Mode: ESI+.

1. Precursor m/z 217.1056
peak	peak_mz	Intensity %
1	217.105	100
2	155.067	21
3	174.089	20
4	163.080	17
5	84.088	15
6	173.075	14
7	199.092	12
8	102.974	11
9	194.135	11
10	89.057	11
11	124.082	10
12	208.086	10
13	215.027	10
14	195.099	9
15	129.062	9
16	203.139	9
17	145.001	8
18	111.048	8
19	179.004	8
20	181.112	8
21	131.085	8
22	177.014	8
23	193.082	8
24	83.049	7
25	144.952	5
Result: Best ion formula, uncertain: C10H17O5+. This spectrum alone may not be enough to confirm it. Retention time: 2.7 min.

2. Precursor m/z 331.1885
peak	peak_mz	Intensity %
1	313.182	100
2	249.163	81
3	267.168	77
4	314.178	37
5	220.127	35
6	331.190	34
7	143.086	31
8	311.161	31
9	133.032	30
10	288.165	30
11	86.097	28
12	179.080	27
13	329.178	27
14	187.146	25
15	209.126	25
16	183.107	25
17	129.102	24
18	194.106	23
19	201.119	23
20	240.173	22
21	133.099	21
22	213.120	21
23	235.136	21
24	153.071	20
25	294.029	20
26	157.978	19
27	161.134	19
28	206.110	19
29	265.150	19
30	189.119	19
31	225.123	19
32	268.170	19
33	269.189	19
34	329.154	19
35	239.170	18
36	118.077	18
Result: Fragments with one fitting formula: 86.097 C5H12N+. Possible markers: 86.097 (leucine or isoleucine immonium). No confident formula. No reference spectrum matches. Retention time: 2.8 min.

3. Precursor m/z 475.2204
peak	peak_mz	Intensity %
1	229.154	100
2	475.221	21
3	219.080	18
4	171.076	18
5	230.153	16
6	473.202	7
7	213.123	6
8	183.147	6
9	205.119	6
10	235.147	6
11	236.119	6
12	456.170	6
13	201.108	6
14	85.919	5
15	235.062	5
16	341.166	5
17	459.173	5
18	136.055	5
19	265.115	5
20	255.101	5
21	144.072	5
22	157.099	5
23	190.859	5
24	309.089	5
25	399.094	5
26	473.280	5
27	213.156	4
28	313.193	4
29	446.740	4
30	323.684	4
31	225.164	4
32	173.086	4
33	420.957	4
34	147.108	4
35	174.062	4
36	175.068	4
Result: C20H35N4O7S+; most likely C20H34N4O7S as [M+H]+. No structure assigned. A better scan would help confirm this. (p = 0.93). Retention time: 2.8 min.
Annotated peaks: m/z 171.076 C7H11N2O3+ | m/z 173.086 C6H13N4S+ | m/z 183.147 C10H19N2O+ | m/z 205.119 C8H17N2O4+ | m/z 213.123 C10H17N2O3+ | m/z 225.164 C17H21+ | m/z 229.154 C11H21N2O3+ | m/z 230.153 C15H20NO+ | m/z 475.221 precursor
Structure candidates for C20H34N4O7S [M+H]+, most likely first: CCC(C)C(NC(=O)C1CCCN1C(=O)C(CCSC)NC(=O)C(N)CC(=O)O)C(=O)O (in silico): 0.08 | CSCCC(NC(=O)C(N)CC(=O)O)C(=O)N1CCCC1C(=O)NC(CC(C)C)C(=O)O (in silico): 0.03 | not listed: 0.89

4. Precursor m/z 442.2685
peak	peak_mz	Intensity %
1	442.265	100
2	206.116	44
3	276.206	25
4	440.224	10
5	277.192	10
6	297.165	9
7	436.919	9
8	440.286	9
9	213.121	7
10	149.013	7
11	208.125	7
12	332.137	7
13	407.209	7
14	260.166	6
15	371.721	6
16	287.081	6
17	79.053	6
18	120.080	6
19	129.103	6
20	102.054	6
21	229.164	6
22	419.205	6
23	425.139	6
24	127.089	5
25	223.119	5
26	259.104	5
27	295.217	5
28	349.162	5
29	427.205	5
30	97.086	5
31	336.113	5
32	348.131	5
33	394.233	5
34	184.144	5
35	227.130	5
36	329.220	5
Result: C25H36N3O4+; most likely C25H35N3O4 as [M+H]+. No structure assigned. Likely class: Phenols. A better scan would help confirm this. (p = 0.82). Retention time: 2.6 min.
Annotated peaks: m/z 79.053 C6H7+ | m/z 102.054 C4H8NO2+ | m/z 120.080 C8H10N+ | m/z 129.103 C6H13N2O+ | m/z 184.144 C9H18N3O+ | m/z 206.116 C12H16NO2+ | m/z 213.121 C10H17N2O3+ | m/z 260.166 C16H22NO2+ | m/z 276.206 C16H26N3O+ | m/z 295.217 C20H27N2+ | m/z 297.165 C23H21+ | m/z 329.220 C20H29N2O2+ | m/z 442.265 precursor
Structure candidates for C25H35N3O4 [M+H]+, most likely first: NCCCCN(CCCNC(=O)CCc1ccc(O)cc1)C(=O)CCc1ccc(O)cc1 (in silico): 0.10 | O=C(CCc1ccc(O)cc1)NCCCCNCCCNC(=O)CCc1ccc(O)cc1 (in silico): 0.04 | not listed: 0.86

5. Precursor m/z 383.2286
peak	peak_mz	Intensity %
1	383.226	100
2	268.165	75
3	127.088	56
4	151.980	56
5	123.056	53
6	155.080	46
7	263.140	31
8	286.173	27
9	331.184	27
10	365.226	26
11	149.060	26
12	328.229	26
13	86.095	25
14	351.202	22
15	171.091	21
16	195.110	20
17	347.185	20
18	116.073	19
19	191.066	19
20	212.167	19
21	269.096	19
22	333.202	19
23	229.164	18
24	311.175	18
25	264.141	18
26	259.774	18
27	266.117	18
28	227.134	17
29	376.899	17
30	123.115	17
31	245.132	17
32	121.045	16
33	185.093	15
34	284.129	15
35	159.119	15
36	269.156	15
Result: C18H31N4O5+; most likely C18H30N4O5 as [M+H]+. No structure assigned. A better scan would help confirm this. (p = 0.75). Retention time: 2.6 min.
Annotated peaks: m/z 86.095 C5H12N+ | m/z 123.056 C6H7N2O+ | m/z 123.115 C9H15+ | m/z 127.088 C6H11N2O+ | m/z 149.060 C9H9O2+ | m/z 155.080 C7H11N2O2+ | m/z 171.091 C11H11N2+ | m/z 185.093 C8H13N2O3+ | m/z 191.066 C6H11N2O5+ | m/z 227.134 C6H19N4O5+ | m/z 229.164 C10H21N4O2+ | m/z 263.140 C14H19N2O3+ | m/z 268.165 C13H22N3O3+ | m/z 286.173 C13H24N3O4+ | m/z 351.202 C17H27N4O4+ | m/z 383.226 precursor
Structure candidates for C18H30N4O5 [M+H]+, most likely first: CCC(C)C(NC(=O)C1CCCN1C(=O)CN)C(=O)N1CCCC1C(=O)O: 0.14 | CC(C)CC(NC(=O)C1CCCN1C(=O)CN)C(=O)N1CCCC1C(=O)O (in silico): 0.03 | not listed: 0.83

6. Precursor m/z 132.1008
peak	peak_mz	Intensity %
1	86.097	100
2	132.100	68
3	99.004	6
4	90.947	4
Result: C6H14NO2+; most likely C6H13NO2 as [M+H]+. No structure assigned. Likely class: Carboxylic acids and derivatives. (p = 0.88). Retention time: 2.7 min.
Annotated peaks: m/z 86.097 C5H12N+ | m/z 132.100 precursor
Structure candidates for C6H13NO2 [M+H]+, most likely first: Isoleucine, CCC(C)C(N)C(=O)O: 0.30 | Leucine, CC(C)CC(N)C(=O)O: 0.05 | not listed: 0.65

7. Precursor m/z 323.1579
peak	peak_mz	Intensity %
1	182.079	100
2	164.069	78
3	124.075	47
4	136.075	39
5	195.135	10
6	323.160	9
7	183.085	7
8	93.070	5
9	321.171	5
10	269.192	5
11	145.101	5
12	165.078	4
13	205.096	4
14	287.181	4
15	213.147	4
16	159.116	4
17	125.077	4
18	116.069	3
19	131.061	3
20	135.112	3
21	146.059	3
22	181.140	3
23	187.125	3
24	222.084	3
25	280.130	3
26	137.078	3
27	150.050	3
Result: Best ion formula, uncertain: C16H23N2O5+. (p = 0.51). Retention time: 2.7 min.
Annotated peaks: m/z 93.070 C7H9+ | m/z 124.075 C7H10NO+ | m/z 136.075 C8H10NO+ | m/z 145.101 C11H13+ | m/z 159.116 C12H15+ | m/z 164.069 C9H10NO2+ | m/z 182.079 C9H12NO3+ | m/z 205.096 C11H13N2O2+ | m/z 213.147 C12H21O3+ | m/z 323.160 precursor

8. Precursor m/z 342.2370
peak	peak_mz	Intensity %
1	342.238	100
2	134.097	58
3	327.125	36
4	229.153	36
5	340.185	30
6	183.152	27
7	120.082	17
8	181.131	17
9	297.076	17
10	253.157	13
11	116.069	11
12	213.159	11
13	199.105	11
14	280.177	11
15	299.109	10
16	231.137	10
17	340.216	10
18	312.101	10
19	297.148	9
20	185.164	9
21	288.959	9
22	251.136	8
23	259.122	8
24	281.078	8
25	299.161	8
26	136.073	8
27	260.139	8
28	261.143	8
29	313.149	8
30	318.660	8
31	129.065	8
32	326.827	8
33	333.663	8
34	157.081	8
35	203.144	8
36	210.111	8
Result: The ion is C17H32N3O4+. A better scan would help confirm this. Retention time: 2.6 min.

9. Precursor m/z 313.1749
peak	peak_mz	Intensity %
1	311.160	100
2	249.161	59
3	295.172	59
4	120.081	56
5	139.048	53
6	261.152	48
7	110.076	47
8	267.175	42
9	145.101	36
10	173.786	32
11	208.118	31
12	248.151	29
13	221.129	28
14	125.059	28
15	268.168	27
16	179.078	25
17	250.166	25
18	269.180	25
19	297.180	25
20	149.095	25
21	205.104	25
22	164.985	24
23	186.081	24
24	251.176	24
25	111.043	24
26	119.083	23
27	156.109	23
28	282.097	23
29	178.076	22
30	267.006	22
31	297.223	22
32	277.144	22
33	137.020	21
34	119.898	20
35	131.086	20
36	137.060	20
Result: Losses from the precursor: CH2O2 + H2O to 249.161. Fragments with one fitting formula: 145.101 C11H13+, 131.086 C10H11+. No confident formula. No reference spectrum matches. Retention time: 2.8 min.

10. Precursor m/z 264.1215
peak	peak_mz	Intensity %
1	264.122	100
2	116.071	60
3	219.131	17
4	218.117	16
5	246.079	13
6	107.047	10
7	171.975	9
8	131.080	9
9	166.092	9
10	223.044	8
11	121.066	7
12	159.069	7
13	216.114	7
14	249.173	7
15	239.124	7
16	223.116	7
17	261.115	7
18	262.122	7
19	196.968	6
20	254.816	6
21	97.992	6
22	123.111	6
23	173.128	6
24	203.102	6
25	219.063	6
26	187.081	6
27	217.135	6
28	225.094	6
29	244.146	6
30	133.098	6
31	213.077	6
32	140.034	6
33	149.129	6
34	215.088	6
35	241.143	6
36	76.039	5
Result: C14H18NO4+; most likely C14H17NO4 as [M+H]+. No structure assigned. Retention time: 2.6 min.

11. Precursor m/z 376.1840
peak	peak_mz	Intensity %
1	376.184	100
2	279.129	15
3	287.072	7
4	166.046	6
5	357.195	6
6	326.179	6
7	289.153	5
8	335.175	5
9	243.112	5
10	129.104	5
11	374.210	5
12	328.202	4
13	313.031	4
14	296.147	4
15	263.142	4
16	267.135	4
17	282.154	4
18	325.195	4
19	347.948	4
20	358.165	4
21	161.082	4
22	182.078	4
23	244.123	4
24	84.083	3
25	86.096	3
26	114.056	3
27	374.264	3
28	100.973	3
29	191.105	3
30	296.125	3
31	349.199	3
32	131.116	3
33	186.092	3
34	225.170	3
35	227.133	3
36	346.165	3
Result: The ion is C17H27N3NaO5+. Another ion of the same compound would help confirm this. Retention time: 2.8 min.

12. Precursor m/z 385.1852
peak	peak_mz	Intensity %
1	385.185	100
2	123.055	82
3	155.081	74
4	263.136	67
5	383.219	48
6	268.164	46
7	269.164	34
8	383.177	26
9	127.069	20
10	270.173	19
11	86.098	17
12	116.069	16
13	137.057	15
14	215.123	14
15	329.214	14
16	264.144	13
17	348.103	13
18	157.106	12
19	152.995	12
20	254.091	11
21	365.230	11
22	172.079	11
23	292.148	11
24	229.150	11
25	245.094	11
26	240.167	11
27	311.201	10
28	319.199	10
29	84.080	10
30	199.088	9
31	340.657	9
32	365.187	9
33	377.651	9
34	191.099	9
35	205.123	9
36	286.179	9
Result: Losses from the precursor: C6H12O6 to 205.123. Fragments with one fitting formula: 84.080 C5H10N+. No confident formula. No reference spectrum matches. Retention time: 2.6 min.

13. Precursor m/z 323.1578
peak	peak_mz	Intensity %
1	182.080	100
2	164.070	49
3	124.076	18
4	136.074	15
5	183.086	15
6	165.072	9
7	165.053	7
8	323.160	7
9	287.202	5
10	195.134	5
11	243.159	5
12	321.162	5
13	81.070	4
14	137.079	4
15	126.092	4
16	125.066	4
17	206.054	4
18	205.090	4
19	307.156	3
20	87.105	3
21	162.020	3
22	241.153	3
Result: Best ion formula, uncertain: C16H23N2O5+. (p = 0.51). Retention time: 2.7 min.
Annotated peaks: m/z 81.070 C6H9+ | m/z 124.076 C7H10NO+ | m/z 126.092 C7H12NO+ | m/z 136.074 C8H10NO+ | m/z 164.070 C9H10NO2+ | m/z 165.053 C9H9O3+ | m/z 182.080 C9H12NO3+ | m/z 323.160 precursor

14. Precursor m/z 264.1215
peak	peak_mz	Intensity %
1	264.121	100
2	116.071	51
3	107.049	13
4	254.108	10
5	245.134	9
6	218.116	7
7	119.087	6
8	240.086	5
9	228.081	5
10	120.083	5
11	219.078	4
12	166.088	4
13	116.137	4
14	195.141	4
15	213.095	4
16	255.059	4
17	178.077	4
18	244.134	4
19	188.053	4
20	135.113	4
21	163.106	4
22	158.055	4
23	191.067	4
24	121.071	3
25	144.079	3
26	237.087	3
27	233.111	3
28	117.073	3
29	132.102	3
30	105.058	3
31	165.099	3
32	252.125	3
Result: C14H18NO4+; most likely C14H17NO4 as [M+H]+. No structure assigned. (p = 0.83). Retention time: 2.7 min.
Annotated peaks: m/z 107.049 C7H7O+ | m/z 116.071 C5H10NO2+ | m/z 132.102 C6H14NO2+ | m/z 144.079 C10H10N+ | m/z 218.116 C13H16NO2+ | m/z 264.121 precursor

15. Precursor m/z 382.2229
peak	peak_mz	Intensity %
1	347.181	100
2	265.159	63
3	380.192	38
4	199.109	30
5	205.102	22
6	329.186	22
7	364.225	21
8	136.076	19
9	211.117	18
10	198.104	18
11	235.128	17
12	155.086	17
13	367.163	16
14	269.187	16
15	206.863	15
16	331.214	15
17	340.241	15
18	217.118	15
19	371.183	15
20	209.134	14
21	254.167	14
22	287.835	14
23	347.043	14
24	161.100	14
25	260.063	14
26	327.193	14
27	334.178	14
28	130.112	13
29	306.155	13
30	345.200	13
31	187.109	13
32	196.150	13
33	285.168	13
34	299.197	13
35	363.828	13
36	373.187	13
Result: Best ion formula, uncertain: C20H32NO6+. A better scan would help confirm this. Retention time: 2.7 min.

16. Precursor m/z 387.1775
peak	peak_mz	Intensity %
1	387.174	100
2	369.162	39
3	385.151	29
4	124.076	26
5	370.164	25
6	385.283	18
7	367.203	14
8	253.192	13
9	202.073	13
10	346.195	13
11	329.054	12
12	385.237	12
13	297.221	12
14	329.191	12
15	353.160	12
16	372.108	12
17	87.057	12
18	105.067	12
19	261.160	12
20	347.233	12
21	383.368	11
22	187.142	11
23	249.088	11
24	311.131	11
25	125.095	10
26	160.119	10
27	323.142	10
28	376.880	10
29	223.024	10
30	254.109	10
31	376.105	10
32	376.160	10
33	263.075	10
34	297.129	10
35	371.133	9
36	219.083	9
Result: Best ion formula, uncertain: C20H28NaO6+. Another ion of the same compound would help confirm this. Much of the strong signal is not assigned to this ion. Retention time: 2.7 min.

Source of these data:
Source: Mus musculus
Instrument: maXis
Preparation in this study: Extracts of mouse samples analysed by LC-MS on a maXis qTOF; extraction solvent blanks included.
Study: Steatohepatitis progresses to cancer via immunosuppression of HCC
